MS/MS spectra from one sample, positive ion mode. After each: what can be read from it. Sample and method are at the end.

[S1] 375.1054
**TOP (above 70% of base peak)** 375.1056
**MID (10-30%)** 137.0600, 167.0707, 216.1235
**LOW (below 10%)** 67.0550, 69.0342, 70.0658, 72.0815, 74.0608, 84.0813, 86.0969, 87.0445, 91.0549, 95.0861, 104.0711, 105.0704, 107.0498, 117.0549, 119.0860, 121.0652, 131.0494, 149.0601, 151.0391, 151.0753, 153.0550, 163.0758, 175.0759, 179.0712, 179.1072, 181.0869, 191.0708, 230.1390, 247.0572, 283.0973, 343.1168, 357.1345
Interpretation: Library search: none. No confident formula. By mass alone: 153.0550 C8H9O3+, 151.0391 C8H7O3+, 131.0494 C9H7O+, 121.0652 C8H9O+, 119.0860 C9H11+, 117.0549 C5H9O3+, 107.0498 C7H7O+, 105.0704 C8H9+, 104.0711 C4H10NO2+, 95.0861 C7H11+, 91.0549 C7H7+, 87.0445 C4H7O2+, 86.0969 C5H12N+, 84.0813 C5H10N+, 74.0608 C3H8NO+, 72.0815 C4H10N+, 70.0658 C4H8N+, 69.0342 C4H5O+, 67.0550 C5H7+. Possible markers: 91.0549 (benzyl or tropylium), 86.0969 (leucine or isoleucine immonium), 84.0813 (lysine or pipecolate immonium). Observed at 575 s.

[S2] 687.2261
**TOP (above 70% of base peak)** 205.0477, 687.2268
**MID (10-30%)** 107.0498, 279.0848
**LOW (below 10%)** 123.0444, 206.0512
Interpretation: Likely formula C32H40O15 ([M+Na]+, ion C32H40NaO15+). Confidence 0.86. Observed at 575 s.
Peak formulas, by exact mass: 687.2268 C32H40NaO15+ (precursor); 279.0848 C12H16NaO6+; 205.0477 C9H10NaO4+; 123.0444 C7H7O2+; 107.0498 C7H7O+

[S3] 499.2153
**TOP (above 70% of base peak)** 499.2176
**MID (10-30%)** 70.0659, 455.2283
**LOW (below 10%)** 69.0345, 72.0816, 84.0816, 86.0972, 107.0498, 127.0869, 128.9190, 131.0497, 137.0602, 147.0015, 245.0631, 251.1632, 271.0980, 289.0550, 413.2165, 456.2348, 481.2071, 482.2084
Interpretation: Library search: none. No confident formula. Losses from the precursor: H2O to 481.2071, C3H2O3 to 413.2165. By mass alone: 137.0602 C8H9O2+, 127.0869 C6H11N2O+, 107.0498 C7H7O+, 86.0972 C5H12N+, 84.0816 C5H10N+. Possible markers: 86.0972 (leucine or isoleucine immonium), 84.0816 (lysine or pipecolate immonium). Observed at 576 s.

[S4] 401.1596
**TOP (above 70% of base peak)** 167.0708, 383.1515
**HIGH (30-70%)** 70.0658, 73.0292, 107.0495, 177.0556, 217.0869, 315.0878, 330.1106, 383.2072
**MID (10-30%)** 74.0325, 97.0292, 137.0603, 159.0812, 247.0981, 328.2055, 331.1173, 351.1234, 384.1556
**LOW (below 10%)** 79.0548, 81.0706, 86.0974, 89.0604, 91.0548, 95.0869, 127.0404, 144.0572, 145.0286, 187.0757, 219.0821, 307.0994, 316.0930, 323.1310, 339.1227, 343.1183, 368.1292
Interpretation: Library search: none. No confident formula. By mass alone: 137.0603 C8H9O2+, 107.0495 C7H7O+, 97.0292 C5H5O2+, 91.0548 C7H7+, 89.0604 C4H9O2+, 81.0706 C6H9+, 79.0548 C6H7+, 70.0658 C4H8N+. Possible markers: 70.0658 (proline immonium). Observed at 576 s.

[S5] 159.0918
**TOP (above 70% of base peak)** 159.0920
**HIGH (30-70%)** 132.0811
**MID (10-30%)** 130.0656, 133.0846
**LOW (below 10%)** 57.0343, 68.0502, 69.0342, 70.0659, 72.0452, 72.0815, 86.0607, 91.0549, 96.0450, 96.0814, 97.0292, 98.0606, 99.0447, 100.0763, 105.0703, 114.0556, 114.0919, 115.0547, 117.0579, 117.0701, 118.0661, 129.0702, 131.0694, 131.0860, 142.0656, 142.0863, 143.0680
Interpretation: Likely formula C10H10N2 ([M+H]+, ion C10H11N2+). Confidence 0.76. Observed at 576 s.
Peak formulas, by exact mass: 159.0920 C10H11N2+ (precursor); 142.0656 C10H8N+ (loss of NH3); 132.0811 C9H10N+ (loss of HCN); 130.0656 C9H8N+ (loss of CH3N); 118.0661 C8H8N+ (loss of C2H3N); 117.0701 C9H9+ (loss of CH2N2); 115.0547 C9H7+ (loss of CH4N2); 91.0549 C7H7+ (loss of C3H4N2); 70.0659 C4H8N+ (loss of C6H3N)

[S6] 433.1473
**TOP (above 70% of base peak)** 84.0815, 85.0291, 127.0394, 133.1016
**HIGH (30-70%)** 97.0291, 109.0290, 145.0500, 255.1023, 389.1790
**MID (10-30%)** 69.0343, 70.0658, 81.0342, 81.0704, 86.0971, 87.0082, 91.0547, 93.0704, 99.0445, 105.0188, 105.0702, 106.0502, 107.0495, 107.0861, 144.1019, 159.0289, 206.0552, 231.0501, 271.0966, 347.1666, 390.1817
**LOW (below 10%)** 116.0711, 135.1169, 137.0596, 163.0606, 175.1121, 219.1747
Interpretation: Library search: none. No confident formula. By mass alone: 163.0606 C6H11O5+, 145.0500 C6H9O4+, 135.1169 C10H15+, 133.1016 C10H13+, 127.0394 C6H7O3+, 116.0711 C5H10NO2+, 109.0290 C6H5O2+, 107.0861 C8H11+, 107.0495 C7H7O+, 106.0502 C3H8NO3+, 105.0702 C8H9+, 105.0188 C3H5O4+, 99.0445 C5H7O2+, 97.0291 C5H5O2+, 93.0704 C7H9+, 91.0547 C7H7+, 87.0082 C3H3O3+, 86.0971 C5H12N+, 85.0291 C4H5O2+, 84.0815 C5H10N+, 81.0704 C6H9+, 81.0342 C5H5O+, 70.0658 C4H8N+. Possible markers: 91.0547 (benzyl or tropylium), 86.0971 (leucine or isoleucine immonium), 84.0815 (lysine or pipecolate immonium). Observed at 577 s.

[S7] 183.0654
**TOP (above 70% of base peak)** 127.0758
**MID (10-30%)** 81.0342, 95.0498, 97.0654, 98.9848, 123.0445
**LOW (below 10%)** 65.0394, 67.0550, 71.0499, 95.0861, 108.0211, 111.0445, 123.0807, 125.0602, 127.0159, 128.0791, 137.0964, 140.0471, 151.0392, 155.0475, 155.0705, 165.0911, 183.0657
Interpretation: Likely formula C9H10O4 ([M+H]+, ion C9H11O4+). Confidence 0.81. Observed at 578 s.
Peak formulas, by exact mass: 183.0657 C9H11O4+ (precursor); 155.0705 C8H11O3+ (loss of CO); 127.0758 C7H11O2+ (loss of C2O2); 125.0602 C7H9O2+ (loss of C2H2O2); 123.0445 C7H7O2+ (loss of C2H4O2); 97.0654 C6H9O+ (loss of C3H2O3); 95.0498 C6H7O+ (loss of C3H4O3); 81.0342 C5H5O+; 67.0550 C5H7+

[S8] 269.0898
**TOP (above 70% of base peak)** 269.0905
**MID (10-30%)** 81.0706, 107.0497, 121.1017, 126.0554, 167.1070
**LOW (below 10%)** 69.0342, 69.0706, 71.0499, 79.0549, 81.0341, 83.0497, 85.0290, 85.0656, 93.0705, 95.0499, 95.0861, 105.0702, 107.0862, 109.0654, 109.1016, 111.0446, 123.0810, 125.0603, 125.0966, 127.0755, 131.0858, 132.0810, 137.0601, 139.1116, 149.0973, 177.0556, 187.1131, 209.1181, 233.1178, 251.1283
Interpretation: Best ion formula, uncertain: C13H14N2NaO3+. Another ion of the same compound would help confirm this. Confidence 0.69. Observed at 578 s.
Peak formulas, by exact mass: 269.0905 C13H14N2NaO3+ (precursor); 177.0556 C10H9O3+ (loss of C3H5N2Na); 149.0973 C10H13O+; 137.0601 C8H9O2+; 132.0810 C9H10N+; 131.0858 C10H11+; 127.0755 C7H11O2+; 126.0554 C6H8NO2+; 125.0603 C7H9O2+; 123.0810 C8H11O+; 121.1017 C9H13+; 111.0446 C6H7O2+; 109.0654 C7H9O+; 107.0862 C8H11+; 107.0497 C7H7O+; 105.0702 C8H9+; 95.0861 C7H11+; 95.0499 C6H7O+; 93.0705 C7H9+; 85.0656 C5H9O+; 85.0290 C4H5O2+; 83.0497 C5H7O+; 81.0706 C6H9+; 81.0341 C5H5O+; 79.0549 C6H7+; 71.0499 C4H7O+; 69.0706 C5H9+; 69.0342 C4H5O+

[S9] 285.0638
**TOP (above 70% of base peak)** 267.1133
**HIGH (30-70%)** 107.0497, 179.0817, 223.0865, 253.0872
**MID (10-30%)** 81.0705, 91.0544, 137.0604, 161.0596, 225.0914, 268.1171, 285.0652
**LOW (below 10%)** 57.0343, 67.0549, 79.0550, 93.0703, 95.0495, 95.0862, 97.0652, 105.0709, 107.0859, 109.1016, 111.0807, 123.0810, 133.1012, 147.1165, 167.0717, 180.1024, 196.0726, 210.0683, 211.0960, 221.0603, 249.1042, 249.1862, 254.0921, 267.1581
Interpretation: Best ion formula, uncertain: C13H14KN2O3+. Another ion of the same compound would help confirm this. Observed at 579 s.

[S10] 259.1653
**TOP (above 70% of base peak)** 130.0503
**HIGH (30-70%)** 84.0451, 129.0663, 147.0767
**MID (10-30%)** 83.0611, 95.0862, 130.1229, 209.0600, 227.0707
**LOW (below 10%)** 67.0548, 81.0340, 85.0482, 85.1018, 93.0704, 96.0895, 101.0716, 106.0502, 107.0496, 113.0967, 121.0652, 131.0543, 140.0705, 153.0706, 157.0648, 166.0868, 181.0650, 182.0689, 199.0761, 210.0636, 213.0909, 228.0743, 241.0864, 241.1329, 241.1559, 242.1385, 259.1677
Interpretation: Tentatively 4-methylhexanoylglutamine, CCC(C)CCC(=O)NC(CCC(N)=O)C(=O)O or a related isomer (C12H22N2O4, [M+H]+). Class: Carboxylic acids and derivatives. Confidence 0.52. Observed at 579 s.
Peak formulas, by exact mass: 259.1677 C12H23N2O4+ (precursor); 166.0868 C9H12NO2+ (loss of C3H11NO2); 147.0767 C5H11N2O3+; 130.1229 C7H16NO+; 130.0503 C5H8NO3+; 129.0663 C5H9N2O2+; 121.0652 C8H9O+; 113.0967 C7H13O+; 101.0716 C4H9N2O+; 95.0862 C7H11+; 84.0451 C4H6NO+; 83.0611 C4H7N2+
Possible structures for C12H22N2O4 [M+H]+ (probability): Gln-C7:0, CCCCCCC(=O)NC(CCC(N)=O)C(=O)O: 0.30; 4-methylhexanoylglutamine, CCC(C)CCC(=O)NC(CCC(N)=O)C(=O)O: 0.14; CC(C)CCCC(=O)NC(CCC(N)=O)C(=O)O (in silico): 0.04; none of these: 0.52

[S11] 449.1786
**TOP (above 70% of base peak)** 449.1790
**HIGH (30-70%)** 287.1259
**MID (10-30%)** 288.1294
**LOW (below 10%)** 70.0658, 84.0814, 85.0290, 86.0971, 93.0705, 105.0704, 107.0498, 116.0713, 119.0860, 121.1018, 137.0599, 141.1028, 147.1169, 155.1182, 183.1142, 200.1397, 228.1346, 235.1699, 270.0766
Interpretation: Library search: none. No confident formula. Losses from the precursor: C6H10O5 to 287.1259. By mass alone: 121.1018 C9H13+, 107.0498 C7H7O+, 86.0971 C5H12N+, 84.0814 C5H10N+. Observed at 579 s.

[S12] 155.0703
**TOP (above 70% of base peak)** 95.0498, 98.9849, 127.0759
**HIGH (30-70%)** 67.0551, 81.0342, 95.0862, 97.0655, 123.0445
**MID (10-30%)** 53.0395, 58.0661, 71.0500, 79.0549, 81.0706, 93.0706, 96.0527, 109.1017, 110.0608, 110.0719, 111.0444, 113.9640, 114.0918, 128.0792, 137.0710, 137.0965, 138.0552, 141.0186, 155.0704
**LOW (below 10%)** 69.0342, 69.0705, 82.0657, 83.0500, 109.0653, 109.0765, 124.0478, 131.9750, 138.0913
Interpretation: The ion is C8H11O3+. Confidence 1.00. Observed at 579 s.
Peak formulas, by exact mass: 155.0704 C8H11O3+ (precursor); 127.0759 C7H11O2+ (loss of CO); 123.0445 C7H7O2+ (loss of CH4O); 111.0444 C6H7O2+ (loss of C2H4O); 109.0653 C7H9O+ (loss of CH2O2); 97.0655 C6H9O+ (loss of C2H2O2); 95.0498 C6H7O+ (loss of C2H4O2); 93.0706 C7H9+ (loss of CH2O3); 83.0500 C5H7O+ (loss of C3H4O2); 81.0706 C6H9+ (loss of C2H2O3); 81.0342 C5H5O+ (loss of C3H6O2); 79.0549 C6H7+ (loss of C2H4O3); 71.0500 C4H7O+ (loss of C4H4O2); 69.0705 C5H9+ (loss of C3H2O3); 69.0342 C4H5O+ (loss of C4H6O2); 67.0551 C5H7+ (loss of C3H4O3); 53.0395 C4H5+

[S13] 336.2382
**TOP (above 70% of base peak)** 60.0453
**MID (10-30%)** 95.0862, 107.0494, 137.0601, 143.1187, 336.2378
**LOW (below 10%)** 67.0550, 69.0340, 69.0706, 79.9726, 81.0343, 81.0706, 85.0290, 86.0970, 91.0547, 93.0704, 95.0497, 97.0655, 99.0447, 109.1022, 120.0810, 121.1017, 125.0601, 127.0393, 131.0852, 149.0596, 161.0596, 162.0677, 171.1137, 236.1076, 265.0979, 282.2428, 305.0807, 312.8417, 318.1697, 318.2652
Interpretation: Likely formula C16H33NO6 ([M+H]+, ion C16H34NO6+). Confidence 0.87. Observed at 579 s.
Peak formulas, by exact mass: 336.2378 C16H34NO6+ (precursor); 161.0596 C10H9O2+; 149.0596 C9H9O2+; 137.0601 C8H9O2+; 131.0852 C10H11+; 127.0393 C6H7O3+; 125.0601 C7H9O2+; 121.1017 C9H13+; 120.0810 C8H10N+; 109.1022 C8H13+; 107.0494 C7H7O+; 99.0447 C5H7O2+; 97.0655 C6H9O+; 95.0862 C7H11+; 95.0497 C6H7O+; 93.0704 C7H9+; 91.0547 C7H7+; 86.0970 C5H12N+; 85.0290 C4H5O2+; 81.0706 C6H9+; 81.0343 C5H5O+; 69.0706 C5H9+; 69.0340 C4H5O+; 67.0550 C5H7+; 60.0453 C2H6NO+

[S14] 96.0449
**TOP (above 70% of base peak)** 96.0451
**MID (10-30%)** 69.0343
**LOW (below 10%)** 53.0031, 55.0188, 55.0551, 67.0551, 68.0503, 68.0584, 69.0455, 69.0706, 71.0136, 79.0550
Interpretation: Best ion formula, uncertain: C5H6NO+. Confidence 0.57. Observed at 579 s.
Peak formulas, by exact mass: 96.0451 C5H6NO+ (precursor); 69.0343 C4H5O+ (loss of HCN); 68.0503 C4H6N+ (loss of CO); 55.0188 C3H3O+ (loss of C2H3N); 53.0031 C3HO+ (loss of C2H5N)

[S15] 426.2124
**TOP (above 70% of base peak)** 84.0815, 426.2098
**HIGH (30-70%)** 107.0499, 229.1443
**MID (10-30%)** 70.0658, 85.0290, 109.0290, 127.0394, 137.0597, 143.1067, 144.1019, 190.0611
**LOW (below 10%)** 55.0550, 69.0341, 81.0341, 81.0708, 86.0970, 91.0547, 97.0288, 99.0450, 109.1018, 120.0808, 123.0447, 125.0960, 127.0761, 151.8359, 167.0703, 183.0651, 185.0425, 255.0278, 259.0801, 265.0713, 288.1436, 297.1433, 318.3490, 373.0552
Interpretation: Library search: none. No confident formula. By mass alone: 127.0761 C7H11O2+, 127.0394 C6H7O3+, 123.0447 C7H7O2+, 120.0808 C8H10N+, 109.1018 C8H13+, 109.0290 C6H5O2+, 107.0499 C7H7O+, 97.0288 C5H5O2+, 91.0547 C7H7+, 86.0970 C5H12N+, 85.0290 C4H5O2+, 84.0815 C5H10N+, 81.0341 C5H5O+, 70.0658 C4H8N+. Possible markers: 84.0815 (lysine or pipecolate immonium), 70.0658 (proline immonium). Observed at 580 s.

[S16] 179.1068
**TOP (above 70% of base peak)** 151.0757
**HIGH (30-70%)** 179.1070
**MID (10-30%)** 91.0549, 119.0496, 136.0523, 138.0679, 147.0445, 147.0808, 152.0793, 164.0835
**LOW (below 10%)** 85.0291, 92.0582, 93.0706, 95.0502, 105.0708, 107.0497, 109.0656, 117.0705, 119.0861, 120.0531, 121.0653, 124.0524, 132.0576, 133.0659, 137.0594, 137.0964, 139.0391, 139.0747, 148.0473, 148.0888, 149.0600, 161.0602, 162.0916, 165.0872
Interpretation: Likely formula C11H14O2 ([M+H]+, ion C11H15O2+). Confidence 0.74. Observed at 581 s.
Peak formulas, by exact mass: 179.1070 C11H15O2+ (precursor); 164.0835 C10H12O2+•; 151.0757 C9H11O2+ (loss of C2H4); 149.0600 C9H9O2+ (loss of C2H6); 147.0808 C10H11O+ (loss of CH4O); 138.0679 C8H10O2+•; 136.0523 C8H8O2+•; 121.0653 C8H9O+ (loss of C3H6O); 119.0861 C9H11+ (loss of C2H4O2); 119.0496 C8H7O+ (loss of C3H8O); 91.0549 C7H7+ (loss of C4H8O2)
Possible structures for C11H14O2 [M+H]+ (probability): Methyl isoeugenol, CC=Cc1ccc(OC)c(OC)c1: 0.28; none of these: 0.72

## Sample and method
Source: Cyrtopodium glutiniferum
MS platform: Q Exactive Plus
Preparation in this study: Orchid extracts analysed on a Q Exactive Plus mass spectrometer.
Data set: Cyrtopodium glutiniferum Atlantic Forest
